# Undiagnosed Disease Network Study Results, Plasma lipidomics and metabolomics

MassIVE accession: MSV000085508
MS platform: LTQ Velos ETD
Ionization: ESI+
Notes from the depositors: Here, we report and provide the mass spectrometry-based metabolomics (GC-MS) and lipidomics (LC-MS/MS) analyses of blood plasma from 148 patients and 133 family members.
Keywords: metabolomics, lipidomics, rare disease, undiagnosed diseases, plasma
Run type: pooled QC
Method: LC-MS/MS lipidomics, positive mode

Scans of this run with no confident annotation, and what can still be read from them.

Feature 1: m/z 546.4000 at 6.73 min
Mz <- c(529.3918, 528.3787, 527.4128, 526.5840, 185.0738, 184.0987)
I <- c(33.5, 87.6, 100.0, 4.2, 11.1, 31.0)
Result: Tentative composition C29H56NO8+. A better scan would help confirm this. Some main peaks are unassigned, so the spectrum may be mixed.

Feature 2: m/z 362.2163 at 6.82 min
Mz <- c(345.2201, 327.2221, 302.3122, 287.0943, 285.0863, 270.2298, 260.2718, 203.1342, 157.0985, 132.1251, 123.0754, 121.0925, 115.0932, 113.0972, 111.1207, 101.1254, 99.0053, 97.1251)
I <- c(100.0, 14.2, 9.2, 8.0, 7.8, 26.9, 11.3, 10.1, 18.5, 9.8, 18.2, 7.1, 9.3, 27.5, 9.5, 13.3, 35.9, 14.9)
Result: Composition C17H32NO7+; not identified further. A better scan would help confirm this.

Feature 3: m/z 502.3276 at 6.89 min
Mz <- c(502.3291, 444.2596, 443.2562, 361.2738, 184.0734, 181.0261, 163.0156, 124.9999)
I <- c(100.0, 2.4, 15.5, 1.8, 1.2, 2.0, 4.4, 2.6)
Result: Tentative composition C26H49NO6P+. (p = 0.88).
Peak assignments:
124.9999 C2H6O4P+
163.0156 C5H8O4P+
181.0261 C5H10O5P+
184.0734 C5H15NO4P+
361.2738 C23H37O3+
443.2562 C23H40O6P+ (C3H9N lost)
502.3291 C26H49NO6P+ precursor

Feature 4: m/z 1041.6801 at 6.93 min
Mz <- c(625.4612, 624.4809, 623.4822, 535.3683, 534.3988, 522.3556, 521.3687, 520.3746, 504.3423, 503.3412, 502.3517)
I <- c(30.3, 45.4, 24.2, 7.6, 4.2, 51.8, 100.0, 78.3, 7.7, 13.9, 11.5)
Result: Tentative composition C52H101N2O14P2+. What was isolated is the M+2 isotope of that ion.

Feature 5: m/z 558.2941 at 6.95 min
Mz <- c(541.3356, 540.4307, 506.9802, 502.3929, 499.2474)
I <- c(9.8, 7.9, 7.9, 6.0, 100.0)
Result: Likely the lipid LPC 18:2 (C26H50NO7P, [M+K]+). This ion alone may not settle the call. (p = 0.74)

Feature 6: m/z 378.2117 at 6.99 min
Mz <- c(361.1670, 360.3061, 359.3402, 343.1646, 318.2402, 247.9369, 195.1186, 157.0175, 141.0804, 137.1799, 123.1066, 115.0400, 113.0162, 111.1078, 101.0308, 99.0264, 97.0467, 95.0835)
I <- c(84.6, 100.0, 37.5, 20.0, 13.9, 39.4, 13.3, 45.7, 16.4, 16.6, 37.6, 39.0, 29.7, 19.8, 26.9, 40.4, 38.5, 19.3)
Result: No confident formula. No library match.

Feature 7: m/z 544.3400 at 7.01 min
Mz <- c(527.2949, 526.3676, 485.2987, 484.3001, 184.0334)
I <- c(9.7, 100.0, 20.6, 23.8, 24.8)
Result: Composition C28H51NO7P+; not identified further. A better scan would help confirm this. Some main peaks are unassigned, so the spectrum may be mixed.

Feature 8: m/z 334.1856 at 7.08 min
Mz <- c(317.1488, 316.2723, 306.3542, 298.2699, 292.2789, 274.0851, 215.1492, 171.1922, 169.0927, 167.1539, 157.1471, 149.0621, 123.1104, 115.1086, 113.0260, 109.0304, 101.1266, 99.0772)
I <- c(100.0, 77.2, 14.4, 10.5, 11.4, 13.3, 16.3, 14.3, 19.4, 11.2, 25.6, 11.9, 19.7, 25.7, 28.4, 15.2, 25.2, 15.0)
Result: Composition C15H28NO7+; not identified further. A better scan would help confirm this.

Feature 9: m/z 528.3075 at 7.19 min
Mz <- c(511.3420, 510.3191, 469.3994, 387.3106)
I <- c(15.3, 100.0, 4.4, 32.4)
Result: Composition C27H47NO7P+; not identified further. A better scan would help confirm this. Some main peaks are unassigned, so the spectrum may be mixed.

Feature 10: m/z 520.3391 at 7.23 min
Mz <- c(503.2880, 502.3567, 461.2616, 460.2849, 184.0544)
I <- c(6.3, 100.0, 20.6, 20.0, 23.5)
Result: Tentative composition C26H51NO7P+. A better scan would help confirm this. Some main peaks are unassigned, so the spectrum may be mixed.

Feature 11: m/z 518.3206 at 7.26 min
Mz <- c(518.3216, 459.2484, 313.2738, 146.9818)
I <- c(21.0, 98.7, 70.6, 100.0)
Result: Tentatively the lipid LPC 16:0 (C24H50NO7P, [M+Na]+). (p = 0.64).
Peak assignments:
146.9818 C2H5NaO4P+
313.2738 C19H37O3+
459.2484 C21H41NaO7P+ (C3H9N lost)
518.3216 C24H50NNaO7P+ precursor

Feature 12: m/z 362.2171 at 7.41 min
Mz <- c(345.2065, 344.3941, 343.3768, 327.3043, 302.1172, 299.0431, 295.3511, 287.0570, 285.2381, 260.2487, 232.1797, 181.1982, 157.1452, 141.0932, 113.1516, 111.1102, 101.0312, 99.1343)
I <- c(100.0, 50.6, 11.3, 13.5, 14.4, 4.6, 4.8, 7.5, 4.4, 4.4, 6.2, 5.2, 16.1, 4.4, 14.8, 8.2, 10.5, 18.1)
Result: Composition C17H32NO7+; not identified further. A better scan would help confirm this.

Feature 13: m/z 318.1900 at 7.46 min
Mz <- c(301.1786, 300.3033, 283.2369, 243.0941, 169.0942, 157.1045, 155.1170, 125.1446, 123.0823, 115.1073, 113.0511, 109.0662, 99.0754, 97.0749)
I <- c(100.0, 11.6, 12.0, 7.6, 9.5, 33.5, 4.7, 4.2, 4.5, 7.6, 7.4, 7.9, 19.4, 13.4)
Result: Composition C15H28NO6+; not identified further. A better scan would help confirm this. Some main peaks are unassigned, so the spectrum may be mixed.

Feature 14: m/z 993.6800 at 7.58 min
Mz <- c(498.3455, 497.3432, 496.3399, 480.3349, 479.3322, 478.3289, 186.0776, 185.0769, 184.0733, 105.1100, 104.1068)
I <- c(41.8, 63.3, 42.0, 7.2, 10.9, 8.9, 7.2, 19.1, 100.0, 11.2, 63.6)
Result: Tentative composition C48H101N2O14P2+. What was isolated is the M+2 isotope of that ion. (p = 0.70)

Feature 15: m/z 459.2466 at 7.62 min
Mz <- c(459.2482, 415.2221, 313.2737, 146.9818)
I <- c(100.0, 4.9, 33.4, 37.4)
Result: Tentatively C=COP(=O)(O)OCC(O)COC(=O)CCCCCCCCCCCCCCC or a related isomer (C21H41O7P, [M+Na]+). (p = 0.51).
Peak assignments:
146.9818 C2H5NaO4P+
313.2737 C19H37O3+
415.2221 C19H37NaO6P+ (C2H4O lost)
459.2482 C21H41NaO7P+ precursor
Possible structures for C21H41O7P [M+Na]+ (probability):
C=COP(=O)(O)OCC(O)COC(=O)CCCCCCCCCCCCCCC (0.25)
CCCCCCCCCCCCCCCC(=O)OCC(O)COP1(=O)OCCO1 (in silico) (0.10)
something else (0.65)

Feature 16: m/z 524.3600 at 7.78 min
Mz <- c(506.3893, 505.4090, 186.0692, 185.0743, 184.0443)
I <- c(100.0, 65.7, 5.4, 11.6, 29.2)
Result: Tentative composition C26H53NO7P+. What was isolated is the M+2 isotope of that ion.

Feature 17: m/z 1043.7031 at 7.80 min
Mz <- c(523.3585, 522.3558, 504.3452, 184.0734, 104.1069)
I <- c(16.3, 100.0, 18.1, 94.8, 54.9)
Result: Composition C52H105N2O14P2+; not identified further. Likely class: Glycerophospholipids. (p = 0.99).
Peak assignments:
104.1069 C5H14NO+
184.0734 C5H15NO4P+

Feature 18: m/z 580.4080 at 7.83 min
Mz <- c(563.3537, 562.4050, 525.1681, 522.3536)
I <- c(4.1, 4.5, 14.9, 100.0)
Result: Tentative composition C28H59N3O7P+. A better scan would help confirm this. (p = 0.72).
Peak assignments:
522.3536 C26H53NO7P+ (C2H6N2 lost)

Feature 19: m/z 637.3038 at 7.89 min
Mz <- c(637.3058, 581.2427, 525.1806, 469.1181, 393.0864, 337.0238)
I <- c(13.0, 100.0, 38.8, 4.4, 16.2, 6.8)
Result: Tentative composition C33H51O8P2+. This ion alone may not settle the call. (p = 0.71).
Peak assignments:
337.0238 C11H15O8P2+
393.0864 C15H23O8P2+
469.1181 C21H27O8P2+
525.1806 C25H35O8P2+
581.2427 C29H43O8P2+ (C4H8 lost)
637.3058 C33H51O8P2+ precursor

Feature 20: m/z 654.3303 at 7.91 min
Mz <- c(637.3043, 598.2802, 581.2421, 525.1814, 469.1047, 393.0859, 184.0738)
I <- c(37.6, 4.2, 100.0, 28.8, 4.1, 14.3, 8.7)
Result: Tentative composition C33H54NO8P2+. (p = 0.58).
Peak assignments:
184.0738 C5H15NO4P+
393.0859 C15H23O8P2+
525.1814 C25H35O8P2+
581.2421 C29H43O8P2+ (C4H11N lost)
637.3043 C33H51O8P2+ (NH3 lost)
Possible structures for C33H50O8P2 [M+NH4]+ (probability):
CC(C)(C)c1ccc(OP2(=O)OCC3(CO2)COP(=O)(Oc2ccc(C(C)(C)C)cc2C(C)(C)C)OC3)c(C(C)(C)C)c1 (0.33)
something else (0.67)

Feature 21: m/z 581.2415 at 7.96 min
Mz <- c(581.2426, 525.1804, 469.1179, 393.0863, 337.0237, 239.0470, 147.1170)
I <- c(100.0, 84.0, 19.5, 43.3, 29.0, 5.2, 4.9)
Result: Neutral losses: C4H8 to 525.1804. Fragments with one fitting formula: 147.1170 C11H15+. Ranked ion formulas (unconfirmed): C29H43O8P2+, score 0.24. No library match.

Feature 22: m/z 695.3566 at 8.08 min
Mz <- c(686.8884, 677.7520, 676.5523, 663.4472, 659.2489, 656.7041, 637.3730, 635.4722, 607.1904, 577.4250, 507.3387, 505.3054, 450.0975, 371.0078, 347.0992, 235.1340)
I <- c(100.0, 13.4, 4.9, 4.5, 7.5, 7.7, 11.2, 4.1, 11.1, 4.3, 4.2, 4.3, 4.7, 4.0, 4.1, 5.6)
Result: Tentative composition C35H57N2O8P2+. This ion alone may not settle the call. Some main peaks are unassigned, so the spectrum may be mixed.

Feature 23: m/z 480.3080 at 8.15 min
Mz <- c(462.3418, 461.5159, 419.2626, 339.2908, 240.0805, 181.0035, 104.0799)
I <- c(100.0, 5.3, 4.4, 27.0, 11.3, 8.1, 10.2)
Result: Tentative composition C23H47NO7P+.

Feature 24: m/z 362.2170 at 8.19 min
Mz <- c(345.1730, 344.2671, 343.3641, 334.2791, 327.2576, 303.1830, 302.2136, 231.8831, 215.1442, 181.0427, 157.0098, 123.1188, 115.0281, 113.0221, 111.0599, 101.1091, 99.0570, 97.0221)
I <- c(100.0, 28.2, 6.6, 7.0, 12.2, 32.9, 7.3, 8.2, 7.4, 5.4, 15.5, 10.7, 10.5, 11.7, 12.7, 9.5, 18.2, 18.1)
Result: Composition C17H32NO7+; not identified further. A better scan would help confirm this.

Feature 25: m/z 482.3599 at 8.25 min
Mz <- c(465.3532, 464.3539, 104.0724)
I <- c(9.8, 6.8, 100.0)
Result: Tentative composition C24H53NO6P+. Some main peaks are unassigned, so the spectrum may be mixed.
